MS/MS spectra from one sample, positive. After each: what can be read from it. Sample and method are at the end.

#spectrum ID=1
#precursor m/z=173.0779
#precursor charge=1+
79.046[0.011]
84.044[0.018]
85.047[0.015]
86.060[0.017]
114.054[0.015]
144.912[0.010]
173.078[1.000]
Composition C6H14NaO4+; not identified further. This ion alone may not settle the call. Elutes at 162 s. Energy setting: 35.

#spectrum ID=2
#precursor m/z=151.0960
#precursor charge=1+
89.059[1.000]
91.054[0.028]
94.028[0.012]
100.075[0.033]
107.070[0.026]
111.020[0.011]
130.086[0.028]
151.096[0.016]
Likely Triethylene glycol, OCCOCCOCCO (C6H14O4, [M+H]+). Class: Organooxygen compounds. Confidence 0.79. Elutes at 163 s. Energy setting: 35.
Annotated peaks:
151.096 = C6H15O4+ precursor
89.059 = C4H9O2+ (C2H6O2 lost)
Ranked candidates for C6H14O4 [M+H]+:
Triethylene glycol, OCCOCCOCCO 0.79
something else 0.21

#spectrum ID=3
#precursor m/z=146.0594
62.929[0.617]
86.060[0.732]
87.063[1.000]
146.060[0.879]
Composition C9H8NO+; not identified further. This scan alone may not settle the call. Some main peaks are unassigned, so the spectrum may be mixed. The spectrum may be mixed. Elutes at 163 s. Energy setting: 35.

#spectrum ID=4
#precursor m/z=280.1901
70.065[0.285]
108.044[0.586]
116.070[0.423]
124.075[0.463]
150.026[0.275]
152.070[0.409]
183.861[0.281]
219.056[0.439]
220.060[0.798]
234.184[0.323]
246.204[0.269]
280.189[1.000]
Composition C16H26NO3+; not identified further. Confidence 0.96. The spectrum may be mixed. Elutes at 164 s. Energy setting: 35.
Annotated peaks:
280.189 = C16H26NO3+ precursor
234.184 = C15H24NO+ (CH2O2 lost)
152.070 = C8H10NO2+
124.075 = C7H10NO+
116.070 = C5H10NO2+
108.044 = C6H6NO+
70.065 = C4H8N+

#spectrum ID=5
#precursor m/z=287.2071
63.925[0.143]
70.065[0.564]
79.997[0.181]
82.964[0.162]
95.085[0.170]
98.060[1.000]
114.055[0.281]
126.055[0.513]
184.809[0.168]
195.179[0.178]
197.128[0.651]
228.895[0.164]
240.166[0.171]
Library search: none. Candidate ion formulas, none certain: C13H27N4O3+ (score 0.55, explains 60%). If right, neutral C13H26N4O3, [M+H]+. If C13H27N4O3+: fragment formulas: 197.128 C10H17N2O2+, 126.055 C6H8NO2+, 114.055 C5H8NO2+, 98.060 C5H8NO+, 95.085 C7H11+, 70.065 C4H8N+. Elutes at 164 s. Energy setting: 35.

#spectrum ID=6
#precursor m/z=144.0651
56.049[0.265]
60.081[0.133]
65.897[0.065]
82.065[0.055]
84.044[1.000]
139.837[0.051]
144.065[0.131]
Likely formula C6H9NO3 ([M+H]+, ion C6H10NO3+). Confidence 0.79. Elutes at 165 s. Energy setting: 35.
Annotated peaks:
144.065 = C6H10NO3+ precursor
84.044 = C4H6NO+ (C2H4O2 lost)
82.065 = C5H8N+ (CH2O3 lost)
60.081 = C3H10N+ (C3O3 lost)
56.049 = C3H6N+ (C3H4O3 lost)

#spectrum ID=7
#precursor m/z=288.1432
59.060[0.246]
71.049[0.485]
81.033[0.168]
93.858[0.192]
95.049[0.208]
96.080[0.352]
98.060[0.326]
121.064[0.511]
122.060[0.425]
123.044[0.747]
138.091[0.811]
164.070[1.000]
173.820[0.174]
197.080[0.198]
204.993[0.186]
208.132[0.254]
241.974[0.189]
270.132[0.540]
Tentative composition C13H22NO6+. Confidence 0.58. Elutes at 165 s. Energy setting: 35.
Annotated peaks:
270.132 = C13H20NO5+ (H2O lost)
208.132 = C12H18NO2+ (CH4O4 lost)
197.080 = C10H13O4+ (C3H9NO2 lost)
138.091 = C8H12NO+
123.044 = C7H7O2+
122.060 = C7H8NO+
121.064 = C8H9O+
98.060 = C5H8NO+
96.080 = C6H10N+
95.049 = C6H7O+
81.033 = C5H5O+
71.049 = C4H7O+

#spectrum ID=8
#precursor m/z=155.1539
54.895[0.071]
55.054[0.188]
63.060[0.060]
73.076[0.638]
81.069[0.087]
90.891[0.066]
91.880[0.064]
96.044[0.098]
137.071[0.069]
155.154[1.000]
Likely formula C9H18N2 ([M+H]+, ion C9H19N2+). This scan alone may not settle the call. Confidence 0.79. Elutes at 165 s. Energy setting: 35.
Annotated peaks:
155.154 = C9H19N2+ precursor
81.069 = C6H9+ (C3H10N2 lost)
73.076 = C3H9N2+ (C6H10 lost)
55.054 = C4H7+

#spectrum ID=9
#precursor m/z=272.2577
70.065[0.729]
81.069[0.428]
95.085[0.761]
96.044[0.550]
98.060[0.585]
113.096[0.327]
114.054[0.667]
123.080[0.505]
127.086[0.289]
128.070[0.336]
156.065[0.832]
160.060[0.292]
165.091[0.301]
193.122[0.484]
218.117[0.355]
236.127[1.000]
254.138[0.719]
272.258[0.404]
Composition C16H34NO2+; not identified further. This scan alone may not settle the call. The spectrum may be mixed. Elutes at 166 s. Energy setting: 35.

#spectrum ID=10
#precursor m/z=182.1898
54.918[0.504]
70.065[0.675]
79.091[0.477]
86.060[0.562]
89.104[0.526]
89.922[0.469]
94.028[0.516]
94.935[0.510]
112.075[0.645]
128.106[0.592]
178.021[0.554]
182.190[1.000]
Likely formula C12H23N ([M+H]+, ion C12H24N+). Some main peaks are unassigned, so the spectrum may be mixed. Elutes at 167 s. Energy setting: 35.

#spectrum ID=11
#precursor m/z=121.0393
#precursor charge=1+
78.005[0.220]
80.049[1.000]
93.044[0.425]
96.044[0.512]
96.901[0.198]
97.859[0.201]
Composition C6H5N2O+; not identified further. This scan alone may not settle the call. Some main peaks are unassigned, so the spectrum may be mixed. Elutes at 169 s. Energy setting: 35.

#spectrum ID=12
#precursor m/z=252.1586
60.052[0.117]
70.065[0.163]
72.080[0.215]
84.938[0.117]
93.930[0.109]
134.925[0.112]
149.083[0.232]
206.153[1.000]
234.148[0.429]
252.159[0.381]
Likely formula C14H21NO3 ([M+H]+, ion C14H22NO3+). Confidence 0.88. The spectrum may be mixed. Elutes at 169 s. Energy setting: 35.
Annotated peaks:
252.159 = C14H22NO3+ precursor
234.148 = C14H20NO2+ (H2O lost)
206.153 = C13H20NO+ (CH2O2 lost)
149.083 = C9H11NO+•
72.080 = C4H10N+
70.065 = C4H8N+
Ranked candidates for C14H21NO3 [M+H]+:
CC(C)CC(NCCc1ccc(O)cc1)C(=O)O 0.10
8-(5-hydroxy-6-methyl-2-pyridinyl)octanoic acid, Cc1nc(CCCCCCCC(=O)O)ccc1O 0.06
2-[(2-hydroxy-2-phenylethyl)amino]-4-methylpentanoic acid, CC(C)CC(NCC(O)c1ccccc1)C(=O)O 0.05
something else 0.79

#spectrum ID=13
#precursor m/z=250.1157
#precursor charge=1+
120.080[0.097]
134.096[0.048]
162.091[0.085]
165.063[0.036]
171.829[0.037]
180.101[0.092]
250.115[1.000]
Likely formula C10H17N3O3 ([M+Na]+, ion C10H17N3NaO3+). This ion alone may not settle the call. Confidence 0.82. Elutes at 171 s. Energy setting: 35.
Annotated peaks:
250.115 = C10H17N3NaO3+ precursor
180.101 = C10H14NO2+ (H3N2NaO lost)
165.063 = C6H10N2NaO2+ (C4H7NO lost)
162.091 = C10H12NO+ (H5N2NaO2 lost)
134.096 = C9H12N+
120.080 = C8H10N+

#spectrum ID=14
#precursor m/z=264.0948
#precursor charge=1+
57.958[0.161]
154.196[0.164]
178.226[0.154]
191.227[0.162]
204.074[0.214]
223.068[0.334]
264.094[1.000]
Tentative composition C10H15N3NaO4+. Elutes at 171 s. Energy setting: 35.

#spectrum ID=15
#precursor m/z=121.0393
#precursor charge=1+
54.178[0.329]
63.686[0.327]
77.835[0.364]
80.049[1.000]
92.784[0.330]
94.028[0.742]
Tentative composition C6H5N2O+. This scan alone may not settle the call. Some main peaks are unassigned, so the spectrum may be mixed. Elutes at 172 s. Energy setting: 35.

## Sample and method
Species: Homo sapiens
Mass spectrometer: Obitrap ID-X Tribrid
Study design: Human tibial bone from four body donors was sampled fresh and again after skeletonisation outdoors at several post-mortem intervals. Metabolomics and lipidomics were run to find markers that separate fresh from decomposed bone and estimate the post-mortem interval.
Sample: material: tibial bone; clinical group: deceased body donor; method: HILIC, positive ESI, metabolomics; time: 834 days post-mortem; decomposition stage: Skeletonised
Title: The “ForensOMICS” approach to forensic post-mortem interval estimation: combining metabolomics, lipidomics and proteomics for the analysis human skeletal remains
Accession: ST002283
